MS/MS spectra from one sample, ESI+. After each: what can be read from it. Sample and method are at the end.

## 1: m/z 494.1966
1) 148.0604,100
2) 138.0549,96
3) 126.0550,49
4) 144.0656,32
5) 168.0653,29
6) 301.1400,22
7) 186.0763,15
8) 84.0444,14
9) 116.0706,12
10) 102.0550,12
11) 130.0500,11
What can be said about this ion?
Peaks explained: 148.0604 C5H10NO4+, 144.0656 C6H10NO3+, 138.0549 C7H8NO2+, 126.0550 C6H8NO2+. [M+H]+ of C19H31N3O12; a weak lead is CC(=O)NC1C(O)OC(CO)C(O)C1OC(C)C(=O)NC(C)C(=O)NC(CCC(=O)O)C(=O)O or something close to it. tR 129 s.
Structure candidates for C19H31N3O12 [M+H]+, most likely first: CC(=O)NC1C(O)OC(CO)C(O)C1OC(C)C(=O)NC(C)C(=O)NC(CCC(=O)O)C(=O)O: 58% | something else: 42%

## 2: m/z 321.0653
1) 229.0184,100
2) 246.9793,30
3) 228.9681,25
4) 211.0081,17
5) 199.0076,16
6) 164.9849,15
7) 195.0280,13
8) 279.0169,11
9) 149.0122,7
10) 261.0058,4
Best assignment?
Likely iron adduct ion: FeC15H18N2ONa+. tR 128 s.

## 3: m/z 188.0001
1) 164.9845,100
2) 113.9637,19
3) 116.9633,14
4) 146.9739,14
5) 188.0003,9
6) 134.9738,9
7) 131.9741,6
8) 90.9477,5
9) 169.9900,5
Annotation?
Reads as inorganic or metal-containing ion. tR 128 s.

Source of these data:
Organism or sample type: Hylobates lar
MS platform: Q Exactive
Method: LC-MS/MS, Q Exactive, DDA
Extract: 50% methanol
Material: feces
Title: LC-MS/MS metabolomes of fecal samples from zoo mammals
Tags: Feces
Repository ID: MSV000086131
